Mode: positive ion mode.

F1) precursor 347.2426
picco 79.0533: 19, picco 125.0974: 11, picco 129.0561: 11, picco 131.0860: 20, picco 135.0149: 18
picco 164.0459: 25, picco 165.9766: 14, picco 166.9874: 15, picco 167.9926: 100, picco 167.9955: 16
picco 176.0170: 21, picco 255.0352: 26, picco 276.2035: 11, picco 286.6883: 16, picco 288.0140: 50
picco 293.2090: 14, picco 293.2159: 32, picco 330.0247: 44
Formula: undetermined. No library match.

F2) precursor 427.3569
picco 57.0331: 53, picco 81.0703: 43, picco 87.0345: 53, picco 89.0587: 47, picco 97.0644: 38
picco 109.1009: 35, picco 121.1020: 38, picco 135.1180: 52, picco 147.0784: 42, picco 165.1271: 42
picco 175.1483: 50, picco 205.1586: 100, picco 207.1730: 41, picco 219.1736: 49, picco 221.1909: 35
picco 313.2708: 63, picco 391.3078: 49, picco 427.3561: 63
Tentative composition C29H47O2+.

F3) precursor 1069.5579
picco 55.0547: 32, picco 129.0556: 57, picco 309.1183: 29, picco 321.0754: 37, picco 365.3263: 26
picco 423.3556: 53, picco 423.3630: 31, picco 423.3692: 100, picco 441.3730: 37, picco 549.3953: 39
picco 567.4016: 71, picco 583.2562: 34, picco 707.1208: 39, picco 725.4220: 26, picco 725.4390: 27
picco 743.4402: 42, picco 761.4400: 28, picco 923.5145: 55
Tentative composition C54H85O21+. This spectrum alone may not be enough to confirm it.

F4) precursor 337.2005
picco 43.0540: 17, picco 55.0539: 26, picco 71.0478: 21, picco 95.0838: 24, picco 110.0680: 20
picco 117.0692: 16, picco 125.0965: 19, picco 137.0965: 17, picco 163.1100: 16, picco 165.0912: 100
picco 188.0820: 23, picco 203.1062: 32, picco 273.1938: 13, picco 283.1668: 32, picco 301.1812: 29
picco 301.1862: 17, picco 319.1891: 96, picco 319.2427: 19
Tentative composition C19H29O5+.

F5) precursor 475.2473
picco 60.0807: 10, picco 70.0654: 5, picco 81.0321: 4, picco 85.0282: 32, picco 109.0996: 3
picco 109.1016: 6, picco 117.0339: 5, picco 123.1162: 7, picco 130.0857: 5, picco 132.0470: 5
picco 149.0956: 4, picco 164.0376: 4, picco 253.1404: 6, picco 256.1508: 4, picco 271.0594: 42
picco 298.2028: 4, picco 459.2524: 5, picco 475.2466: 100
Low-mass fragments fit 149.0956 C10H13O+, 109.1016 C8H13+, 85.0282 C4H5O2+, 70.0654 C4H8N+, 60.0807 C3H10N+. Formula: undetermined. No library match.

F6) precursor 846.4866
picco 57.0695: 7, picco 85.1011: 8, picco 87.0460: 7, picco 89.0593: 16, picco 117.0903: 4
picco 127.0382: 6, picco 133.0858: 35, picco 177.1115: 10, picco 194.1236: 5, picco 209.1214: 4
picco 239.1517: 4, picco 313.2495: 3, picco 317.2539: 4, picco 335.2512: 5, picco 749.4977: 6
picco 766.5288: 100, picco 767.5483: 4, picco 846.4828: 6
Mass differences fit SO3 to 766.5288. Low-mass fragments fit 133.0858 C6H13O3+, 89.0593 C4H9O2+, 85.1011 C6H13+, 57.0695 C4H9+. Formula: undetermined. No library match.

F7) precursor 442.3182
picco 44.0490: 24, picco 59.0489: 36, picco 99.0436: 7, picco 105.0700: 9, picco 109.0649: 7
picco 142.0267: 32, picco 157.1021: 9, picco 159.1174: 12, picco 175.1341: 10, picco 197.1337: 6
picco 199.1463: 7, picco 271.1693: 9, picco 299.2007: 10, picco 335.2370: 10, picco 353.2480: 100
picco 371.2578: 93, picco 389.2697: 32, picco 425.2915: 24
Mass differences fit NH3 to 425.2915. Low-mass fragments fit 109.0649 C7H9O+, 105.0700 C8H9+, 99.0436 C5H7O2+, 59.0489 C3H7O+. Formula: undetermined. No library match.

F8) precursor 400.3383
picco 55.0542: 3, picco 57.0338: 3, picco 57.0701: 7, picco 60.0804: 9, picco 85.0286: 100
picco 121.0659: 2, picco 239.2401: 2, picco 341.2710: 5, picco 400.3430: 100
Low-mass fragments fit 85.0286 C4H5O2+, 60.0804 C3H10N+, 57.0701 C4H9+. Formula: undetermined. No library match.

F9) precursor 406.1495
picco 100.0760: 10, picco 112.1130: 8, picco 149.0592: 29 C9H9O2+, picco 150.0670: 18 C9H10O2+•, picco 161.0581: 18
picco 165.0907: 11 C10H13O2+, picco 195.0640: 35, picco 203.0708: 13 C12H11O3+, picco 213.1446: 9, picco 213.1631: 8 C16H21+
picco 265.0700: 14 C13H13O6+, picco 311.0901: 24, picco 327.1215: 12, picco 335.2198: 9, picco 353.2323: 17
picco 371.1122: 100 C20H19O7+ loss of H2O + NH3, picco 388.2089: 9, picco 389.1214: 24
Tentative composition C20H24NO8+. Confidence 0.86.

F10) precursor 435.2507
picco 61.0281: 15 C2H5O2+, picco 81.0703: 12 C6H9+, picco 91.0538: 13 C7H7+, picco 97.1004: 31 C7H13+, picco 98.9856: 26
picco 105.0706: 21 C8H9+, picco 119.0837: 12, picco 129.0201: 12, picco 133.1002: 11 C10H13+, picco 137.1318: 12 C10H17+
picco 152.0803: 18, picco 155.0104: 30 C3H8O5P+, picco 167.1447: 13, picco 173.0212: 34 C3H10O6P+, picco 245.2281: 24
picco 263.2361: 55 C18H31O+, picco 337.2743: 100 C21H37O3+ loss of H3PO4, picco 417.2387: 22
Likely the lipid LPA 18:2 (C21H39O7P, [M+H]+). Confidence 0.74.

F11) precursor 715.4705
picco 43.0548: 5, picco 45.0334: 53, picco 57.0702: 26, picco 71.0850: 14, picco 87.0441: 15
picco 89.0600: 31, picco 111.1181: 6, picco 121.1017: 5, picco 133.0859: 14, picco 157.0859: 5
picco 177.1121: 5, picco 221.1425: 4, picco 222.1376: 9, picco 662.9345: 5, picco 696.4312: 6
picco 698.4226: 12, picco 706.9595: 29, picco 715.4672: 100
Low-mass fragments fit 157.0859 C8H13O3+, 133.0859 C6H13O3+, 89.0600 C4H9O2+, 87.0441 C4H7O2+, 57.0702 C4H9+, 45.0334 C2H5O+. Formula: undetermined. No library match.

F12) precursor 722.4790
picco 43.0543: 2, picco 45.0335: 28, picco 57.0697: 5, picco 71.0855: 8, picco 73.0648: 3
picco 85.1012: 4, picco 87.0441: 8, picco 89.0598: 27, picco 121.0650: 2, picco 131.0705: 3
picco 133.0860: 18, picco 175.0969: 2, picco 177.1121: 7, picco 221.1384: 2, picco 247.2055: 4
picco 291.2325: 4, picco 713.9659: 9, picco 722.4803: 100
Low-mass fragments fit 133.0860 C6H13O3+, 131.0705 C6H11O3+, 121.0650 C8H9O+, 89.0598 C4H9O2+, 87.0441 C4H7O2+, 85.1012 C6H13+, 73.0648 C4H9O+, 71.0855 C5H11+, 57.0697 C4H9+, 45.0335 C2H5O+, 43.0543 C3H7+. Formula: undetermined. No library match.

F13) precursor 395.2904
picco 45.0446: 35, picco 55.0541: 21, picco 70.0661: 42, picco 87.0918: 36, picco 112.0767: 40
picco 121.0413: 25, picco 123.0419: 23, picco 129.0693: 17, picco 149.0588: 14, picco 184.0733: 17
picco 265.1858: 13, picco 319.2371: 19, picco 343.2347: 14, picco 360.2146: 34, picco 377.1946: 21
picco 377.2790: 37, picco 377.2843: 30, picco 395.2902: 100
Mass differences fit H2O to 377.2790. Low-mass fragments fit 87.0918 C4H11N2+, 55.0541 C4H7+. Formula: undetermined. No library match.

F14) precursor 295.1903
picco 43.0544: 11 C3H7+, picco 55.0169: 22 C3H3O+, picco 67.0525: 12, picco 69.0353: 41, picco 79.0552: 30
picco 83.0483: 19 C5H7O+, picco 104.0258: 23 C7H4O+•, picco 106.0747: 11, picco 118.9574: 26, picco 137.0588: 100 C8H9O2+
picco 149.0946: 27, picco 161.1350: 11, picco 203.1780: 29, picco 249.1842: 63 C16H25O2+ loss of CH2O2, picco 249.1919: 36
picco 277.1804: 95 C17H25O3+ loss of H2O, picco 277.2160: 23
Tentative composition C17H27O4+. Confidence 0.74.

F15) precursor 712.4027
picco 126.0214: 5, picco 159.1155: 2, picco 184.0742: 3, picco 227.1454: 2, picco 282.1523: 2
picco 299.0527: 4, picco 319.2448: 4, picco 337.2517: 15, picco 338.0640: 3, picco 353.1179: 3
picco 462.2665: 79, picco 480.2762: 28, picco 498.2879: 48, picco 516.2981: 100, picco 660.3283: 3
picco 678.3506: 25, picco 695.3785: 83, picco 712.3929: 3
Formula: undetermined. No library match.

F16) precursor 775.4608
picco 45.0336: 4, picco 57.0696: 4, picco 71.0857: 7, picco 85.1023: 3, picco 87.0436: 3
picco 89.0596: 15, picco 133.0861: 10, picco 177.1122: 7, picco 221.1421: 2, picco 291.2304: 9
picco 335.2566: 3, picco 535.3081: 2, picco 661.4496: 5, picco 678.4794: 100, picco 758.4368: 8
Low-mass fragments fit 133.0861 C6H13O3+, 89.0596 C4H9O2+, 71.0857 C5H11+. Formula: undetermined. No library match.

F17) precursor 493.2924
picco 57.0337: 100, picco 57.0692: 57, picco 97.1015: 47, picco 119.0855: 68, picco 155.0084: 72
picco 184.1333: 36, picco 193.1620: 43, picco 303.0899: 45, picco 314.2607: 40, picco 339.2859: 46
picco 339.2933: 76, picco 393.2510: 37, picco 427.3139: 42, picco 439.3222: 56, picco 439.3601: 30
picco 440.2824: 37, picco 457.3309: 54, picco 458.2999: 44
Low-mass fragments fit 119.0855 C9H11+, 97.1015 C7H13+, 57.0337 C3H5O+. Formula: undetermined. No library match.

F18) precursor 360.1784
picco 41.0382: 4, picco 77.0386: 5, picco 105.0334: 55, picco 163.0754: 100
Low-mass fragments fit 77.0386 C6H5+. Formula candidates: C18H27NNaO5+ (85% of fragment height). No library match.

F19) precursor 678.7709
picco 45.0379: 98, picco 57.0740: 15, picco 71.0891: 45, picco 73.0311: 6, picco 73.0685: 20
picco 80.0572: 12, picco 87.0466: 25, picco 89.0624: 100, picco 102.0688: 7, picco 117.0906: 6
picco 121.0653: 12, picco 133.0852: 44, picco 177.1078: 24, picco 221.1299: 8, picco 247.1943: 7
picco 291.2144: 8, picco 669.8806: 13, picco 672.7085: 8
Low-mass fragments fit 121.0653 C8H9O+, 117.0906 C6H13O2+. Formula: undetermined. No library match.

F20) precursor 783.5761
picco 41.0394: 29 C3H5+, picco 157.1230: 10 C9H17O2+, picco 184.0722: 15 C9H12O4+•, picco 347.2088: 13, picco 354.2678: 21
picco 355.2631: 17 C24H35O2+, picco 357.2793: 81 C24H37O2+, picco 373.2713: 18, picco 393.2458: 10, picco 413.2771: 9
picco 427.2123: 7 C25H31O6+, picco 479.2948: 10, picco 569.4026: 9, picco 612.3777: 6, picco 730.4575: 8
picco 737.5363: 6 C46H73O7+ loss of C2H6O, picco 748.4676: 9, picco 783.5775: 100 C48H79O8+ precursor
Ion C48H79O8+, likely [M+H]+ of C48H78O8; structure open. Class: Steroids and steroid derivatives. Confidence 0.76.
Chance of each structure for C48H78O8 [M+H]+: CC(CCC(=O)OC1CCC2(C)C(C1)CC(O)C1C2CC(O)C2(C)C(C(C)CCC(=O)O)CCC12)C1CCC2C3CCC4CC(O)CCC4(C)C3CC(O)C12C (30%) | CC(CCC(=O)O)C1CCC2C3C(O)CC4CC(OC(=O)CCC(C)C5CCC6C7C(O)CC8CC(O)CCC8(C)C7CC(O)C56C)CCC4(C)C3CCC12C (24%) | CC(CCC(=O)OC1CCC2(C)C(C1)CC(O)C1C2CC(O)C2(C)C(C(C)CCC(=O)O)CCC12)C1CCC2C3C(O)CC4CC(O)CCC4(C)C3CCC12C (11%) | none of these (35%)

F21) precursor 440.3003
picco 60.0799: 10 C3H10N+, picco 109.1004: 12 C8H13+, picco 145.0285: 18 C9H5O2+, picco 177.0549: 99 C10H9O3+, picco 177.0874: 9
picco 185.1319: 11 C14H17+, picco 245.1514: 14, picco 255.1379: 12, picco 265.1548: 41, picco 305.2269: 11 C23H29+
picco 341.2454: 15, picco 351.2333: 43, picco 369.2419: 41 C24H33O3+ loss of H9NO3, picco 387.2507: 25, picco 387.2604: 17
picco 405.2596: 45, picco 405.2694: 15, picco 423.2730: 100 C24H39O6+ loss of NH3
Tentative composition C24H42NO6+. Confidence 0.54.

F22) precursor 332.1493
picco 77.0387: 6 C6H5+ phenyl, picco 79.0544: 3, picco 81.0698: 4 C6H9+, picco 105.0336: 14 C7H5O+ benzoyl, picco 131.0855: 2
picco 149.0598: 100 C9H9O2+ (piece *CCOC(=O)c1ccccc1), picco 159.1161: 2, picco 314.3036: 2
Likely Diethylene glycol dibenzoate, O=C(OCCOCCOC(=O)c1ccccc1)c1ccccc1 (C18H18O5, [M+NH4]+). Class: Benzene and substituted derivatives. Confidence 0.84.
Chance of each structure for C18H18O5 [M+NH4]+: Diethylene glycol dibenzoate, O=C(OCCOCCOC(=O)c1ccccc1)c1ccccc1 (84%) | none of these (16%)

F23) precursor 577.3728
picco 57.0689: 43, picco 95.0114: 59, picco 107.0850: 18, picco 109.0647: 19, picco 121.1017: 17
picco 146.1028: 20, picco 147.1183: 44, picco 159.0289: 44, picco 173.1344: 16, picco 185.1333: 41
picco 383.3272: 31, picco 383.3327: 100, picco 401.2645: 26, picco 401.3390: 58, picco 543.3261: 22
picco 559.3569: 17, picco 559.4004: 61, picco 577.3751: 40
Tentative composition C33H53O8+.

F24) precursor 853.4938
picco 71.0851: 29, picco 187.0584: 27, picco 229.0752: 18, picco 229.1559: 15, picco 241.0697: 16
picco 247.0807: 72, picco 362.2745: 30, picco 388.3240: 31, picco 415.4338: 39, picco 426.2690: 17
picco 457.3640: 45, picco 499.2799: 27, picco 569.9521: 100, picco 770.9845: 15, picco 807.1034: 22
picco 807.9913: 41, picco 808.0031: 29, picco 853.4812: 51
Low-mass fragments fit 71.0851 C5H11+. Formula: undetermined. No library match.

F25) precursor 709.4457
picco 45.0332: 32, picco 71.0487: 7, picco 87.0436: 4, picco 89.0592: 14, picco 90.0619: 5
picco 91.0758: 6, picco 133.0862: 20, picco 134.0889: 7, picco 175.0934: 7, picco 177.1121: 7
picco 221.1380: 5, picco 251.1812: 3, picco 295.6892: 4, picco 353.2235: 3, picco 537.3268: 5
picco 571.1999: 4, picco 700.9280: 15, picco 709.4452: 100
Low-mass fragments fit 133.0862 C6H13O3+, 91.0758 C4H11O2+, 87.0436 C4H7O2+, 71.0487 C4H7O+, 45.0332 C2H5O+. Formula: undetermined. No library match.
